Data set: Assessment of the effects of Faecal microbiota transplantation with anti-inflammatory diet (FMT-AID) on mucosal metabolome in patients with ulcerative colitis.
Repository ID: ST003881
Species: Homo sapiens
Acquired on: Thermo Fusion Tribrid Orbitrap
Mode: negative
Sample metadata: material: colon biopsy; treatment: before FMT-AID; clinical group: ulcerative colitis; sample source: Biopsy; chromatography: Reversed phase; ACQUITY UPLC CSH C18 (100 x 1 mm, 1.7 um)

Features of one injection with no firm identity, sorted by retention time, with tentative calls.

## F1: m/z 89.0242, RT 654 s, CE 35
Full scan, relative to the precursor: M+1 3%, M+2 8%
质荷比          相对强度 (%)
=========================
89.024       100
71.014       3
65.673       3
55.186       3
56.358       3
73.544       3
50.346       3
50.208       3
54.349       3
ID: Ion formula C3H5O3-; adduct and structure open. This scan alone may not settle the call.

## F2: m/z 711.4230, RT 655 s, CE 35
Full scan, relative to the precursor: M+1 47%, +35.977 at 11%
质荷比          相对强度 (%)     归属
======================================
277.181      100          C17H25O3-
435.250      45           C23H35N2O6-
221.154      34           C14H21O2-
59.014       19           C2H3O2-
489.260      7            C26H37N2O7-
71.014       6            C3H3O2-
233.191      5            C16H25O-
205.160      5            C14H21O-
417.239      5            C23H33N2O5-
61.988       2
157.061      2
ID: C40H59N2O9-; most likely C40H60N2O9 as [M-H]-. No structure assigned. Class: Carboxylic acids and derivatives.
Possible structures for C40H60N2O9 [M-H]- (probability): 0.13 CC(C)(C)c1cc(CCC(=O)OCCNC(=O)C(=O)NCCOC(=O)CCc2cc(C(C)(C)C)c(O)c(C(C)(C)C)c2O)cc(C(C)(C)C)c1O (in silico); 0.07 CC(C)(C)c1cc(CCC(=O)OCCNC(=O)C(=O)NCCOC(=O)CCc2cc(C(C)(C)C)c(O)c(C(C)(C)CO)c2)cc(C(C)(C)C)c1O (in silico); 0.80 other

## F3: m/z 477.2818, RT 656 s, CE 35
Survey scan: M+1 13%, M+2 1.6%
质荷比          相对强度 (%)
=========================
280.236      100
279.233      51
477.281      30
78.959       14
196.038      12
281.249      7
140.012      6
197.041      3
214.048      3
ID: Ion formula C23H43NO7P-; adduct and structure open. What was isolated is the M+1 isotope of that ion.

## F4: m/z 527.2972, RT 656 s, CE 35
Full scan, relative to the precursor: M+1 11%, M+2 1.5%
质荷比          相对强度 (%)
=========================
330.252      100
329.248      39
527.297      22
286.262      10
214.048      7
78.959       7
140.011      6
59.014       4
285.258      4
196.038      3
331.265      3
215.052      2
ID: Ion formula C27H45NO7P-; adduct and structure open. What was isolated is the M+1 isotope of that ion.

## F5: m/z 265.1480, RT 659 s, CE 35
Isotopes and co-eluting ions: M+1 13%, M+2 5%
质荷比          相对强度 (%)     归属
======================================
96.960       100          HO4S-
265.148      66           precursor
ID: [M-H]- of C12H26O4S; probably Dodecyl sulfate, CCCCCCCCCCCCOS(=O)(=O)O or a near isomer. Class: Organic sulfuric acids and derivatives.
Possible structures for C12H26O4S [M-H]- (probability): 0.79 Dodecyl sulfate, CCCCCCCCCCCCOS(=O)(=O)O; 0.21 other

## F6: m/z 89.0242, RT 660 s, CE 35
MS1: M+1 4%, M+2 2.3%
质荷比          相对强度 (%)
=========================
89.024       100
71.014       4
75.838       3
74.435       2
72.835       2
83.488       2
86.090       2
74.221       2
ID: Ion formula C3H5O3-; adduct and structure open. This scan alone may not settle the call.

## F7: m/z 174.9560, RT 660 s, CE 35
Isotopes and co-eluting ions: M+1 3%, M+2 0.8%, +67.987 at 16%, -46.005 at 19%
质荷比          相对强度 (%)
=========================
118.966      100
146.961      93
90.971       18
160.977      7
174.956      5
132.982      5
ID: Likely calcium adduct ion: CaC3H3O6-.

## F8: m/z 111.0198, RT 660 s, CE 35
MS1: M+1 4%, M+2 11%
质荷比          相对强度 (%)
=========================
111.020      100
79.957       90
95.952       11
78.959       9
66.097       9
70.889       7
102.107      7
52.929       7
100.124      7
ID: Likely inorganic or metal-containing ion.

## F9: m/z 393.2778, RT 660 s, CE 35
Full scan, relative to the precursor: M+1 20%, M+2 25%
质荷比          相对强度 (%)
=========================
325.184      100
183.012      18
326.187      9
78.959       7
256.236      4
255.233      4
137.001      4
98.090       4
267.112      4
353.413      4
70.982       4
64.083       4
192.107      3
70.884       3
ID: Ion formula probably C20H42O5P-. Another ion of the same compound would help confirm this. Much of the strong signal is not assigned to this ion.

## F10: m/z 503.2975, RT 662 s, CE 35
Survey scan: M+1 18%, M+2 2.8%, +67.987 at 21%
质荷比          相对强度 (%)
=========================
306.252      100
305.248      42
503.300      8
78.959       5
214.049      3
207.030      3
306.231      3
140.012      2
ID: Ion formula C25H45NO7P-; adduct and structure open. What was isolated is the M+1 isotope of that ion.

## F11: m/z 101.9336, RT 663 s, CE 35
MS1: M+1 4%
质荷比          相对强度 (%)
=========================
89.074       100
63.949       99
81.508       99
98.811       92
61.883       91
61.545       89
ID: Likely inorganic or metal-containing ion. This scan alone may not settle the call.

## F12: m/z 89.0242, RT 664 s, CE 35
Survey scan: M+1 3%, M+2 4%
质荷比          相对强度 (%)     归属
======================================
89.024       100          precursor
71.014       4            C3H3O2-
53.316       4
54.089       3
59.014       3            C2H3O2-
ID: Tentatively Glyceraldehyde, O=CC(O)CO or a related isomer (C3H6O3, [M-H]-).
Possible structures for C3H6O3 [M-H]- (probability): 0.30 Lactic acid, CC(O)C(=O)O; 0.23 Glyceraldehyde, O=CC(O)CO; 0.47 other

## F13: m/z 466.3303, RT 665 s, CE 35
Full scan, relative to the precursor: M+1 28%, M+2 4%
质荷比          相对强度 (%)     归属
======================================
78.959       100          O3P-
466.330      87           precursor
140.011      47           C2H7NO4P-
405.277      18           C21H42O5P-
269.249      10           C17H33O2-
152.996      8            C3H6O5P-
196.037      4
255.233      3
96.960       3
185.205      3
82.874       3
391.149      3
ID: A weak lead: LPE O-18:0, C23H50NO6P, [M-H]-.

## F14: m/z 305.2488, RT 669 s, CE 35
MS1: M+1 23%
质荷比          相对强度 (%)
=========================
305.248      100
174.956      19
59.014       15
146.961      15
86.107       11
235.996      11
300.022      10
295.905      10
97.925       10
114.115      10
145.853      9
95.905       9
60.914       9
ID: Ion formula probably C20H33O2-. This scan alone may not settle the call.

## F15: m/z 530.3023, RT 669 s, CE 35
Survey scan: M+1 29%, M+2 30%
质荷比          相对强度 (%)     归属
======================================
255.233      100          C16H31O2-
480.309      40
333.270      9
224.069      8
332.268      7
78.959       6
331.264      6            C22H35O2-
152.995      3
168.043      3
ID: Likely the lipid LPC 16:0 (C24H50NO7P, [M+Cl]-).

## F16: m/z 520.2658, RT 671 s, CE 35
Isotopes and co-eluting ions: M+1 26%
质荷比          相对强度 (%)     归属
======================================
255.233      100          C16H31O2-
452.278      42           C21H43NO7P-
196.038      10
78.959       9            O3P-
152.996      9
140.011      4
ID: Likely the lipid LPE 16:0 (C21H44NO7P, [M-H+HCOONa]-). Another ion of the same compound would help confirm this.

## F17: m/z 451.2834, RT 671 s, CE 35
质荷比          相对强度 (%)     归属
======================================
255.233      100          C16H31O2-
283.264      10           C18H35O2-
196.038      9
78.959       8            O3P-
140.011      4
451.282      2            precursor
ID: Tentatively CCCCCCCCCCCCCCCC(=O)OCC(O)COP(=O)(O)OCCC or a related isomer (C22H45O7P, [M-H]-). Class: Glycerophospholipids.
Possible structures for C22H45O7P [M-H]- (probability): 0.30 CCCCCCCCCCCCCCCCCC(=O)OCC(O)COP(=O)(O)OC; 0.10 CCCCCCCCCCCCCCCC(=O)OCC(O)COP(=O)(O)OCCC; 0.60 other

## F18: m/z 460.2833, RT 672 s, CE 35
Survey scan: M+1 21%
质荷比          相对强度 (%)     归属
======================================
78.959       100          O3P-
460.283      82           precursor
196.038      41           C5H11NO5P-
140.011      37           C2H7NO4P-
155.144      5            C10H19O-
152.995      5            C3H6O5P-
263.238      5            C18H31O-
122.001      4
399.230      3
ID: A weak lead: LPE O-18:3, C23H44NO6P, [M-H]-.

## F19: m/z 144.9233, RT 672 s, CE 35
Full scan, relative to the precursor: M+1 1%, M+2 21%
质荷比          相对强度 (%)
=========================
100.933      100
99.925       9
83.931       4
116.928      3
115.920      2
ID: Likely inorganic or metal-containing ion.

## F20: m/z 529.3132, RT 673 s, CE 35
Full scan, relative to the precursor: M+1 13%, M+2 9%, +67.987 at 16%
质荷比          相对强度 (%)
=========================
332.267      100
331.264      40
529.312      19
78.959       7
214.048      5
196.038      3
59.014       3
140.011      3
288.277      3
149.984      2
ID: Ion formula probably C27H47NO7P-. What was isolated is the M+1 isotope of that ion.

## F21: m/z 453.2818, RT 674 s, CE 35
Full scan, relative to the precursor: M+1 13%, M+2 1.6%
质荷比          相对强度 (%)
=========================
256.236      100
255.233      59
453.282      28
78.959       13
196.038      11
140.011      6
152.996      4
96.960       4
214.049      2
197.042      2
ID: Ion formula C21H43NO7P-; adduct and structure open. What was isolated is the M+1 isotope of that ion.

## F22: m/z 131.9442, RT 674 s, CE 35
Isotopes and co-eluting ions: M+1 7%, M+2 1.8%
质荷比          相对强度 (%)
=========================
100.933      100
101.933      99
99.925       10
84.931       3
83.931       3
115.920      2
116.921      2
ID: Likely inorganic or metal-containing ion.

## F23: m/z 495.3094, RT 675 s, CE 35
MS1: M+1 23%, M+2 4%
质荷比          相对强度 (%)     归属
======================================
78.959       100          O3P-
281.248      49           C18H33O2-
152.995      39           C3H6O5P-
478.294      39
419.293      32           C22H44O5P-
96.960       25
140.012      24           C6H4O4-•
495.312      19           precursor
434.312      16
190.776      9
262.067      9
116.913      9
305.280      8
117.132      8
ID: Ion formula probably C24H48O8P-. This scan alone may not settle the call.

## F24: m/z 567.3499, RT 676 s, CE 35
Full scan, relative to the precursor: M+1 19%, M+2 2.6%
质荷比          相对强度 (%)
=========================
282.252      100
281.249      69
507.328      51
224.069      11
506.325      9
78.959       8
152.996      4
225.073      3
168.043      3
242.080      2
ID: Ion formula C27H53NO9P-; adduct and structure open. What was isolated is the M+1 isotope of that ion.

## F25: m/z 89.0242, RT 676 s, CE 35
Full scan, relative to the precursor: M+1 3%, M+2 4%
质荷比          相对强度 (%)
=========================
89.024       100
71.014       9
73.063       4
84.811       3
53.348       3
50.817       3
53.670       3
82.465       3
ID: Ion formula probably C3H5O3-.

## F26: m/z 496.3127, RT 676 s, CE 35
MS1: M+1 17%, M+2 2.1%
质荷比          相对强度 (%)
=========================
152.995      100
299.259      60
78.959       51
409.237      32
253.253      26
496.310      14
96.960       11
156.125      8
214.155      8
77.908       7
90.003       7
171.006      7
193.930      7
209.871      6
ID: Ion formula probably C24H48O8P-. What was isolated is the M+1 isotope of that ion.

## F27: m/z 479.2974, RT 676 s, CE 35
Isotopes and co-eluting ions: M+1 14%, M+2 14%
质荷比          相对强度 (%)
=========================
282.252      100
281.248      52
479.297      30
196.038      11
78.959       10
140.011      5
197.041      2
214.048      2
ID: Ion formula C23H45NO7P-; adduct and structure open. What was isolated is the M+1 isotope of that ion.

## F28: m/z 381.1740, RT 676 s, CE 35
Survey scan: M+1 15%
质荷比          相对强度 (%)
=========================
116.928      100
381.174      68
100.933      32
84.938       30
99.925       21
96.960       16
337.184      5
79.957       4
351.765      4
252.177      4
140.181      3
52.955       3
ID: Likely chromium adduct ion: CrC18H33O5-.

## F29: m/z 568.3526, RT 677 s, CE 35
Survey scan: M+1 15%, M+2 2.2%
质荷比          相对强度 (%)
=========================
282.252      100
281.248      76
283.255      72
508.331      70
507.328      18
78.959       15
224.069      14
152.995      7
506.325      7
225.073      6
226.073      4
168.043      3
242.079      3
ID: Ion formula probably C27H53NO9P-. What was isolated is the M+2 isotope of that ion.
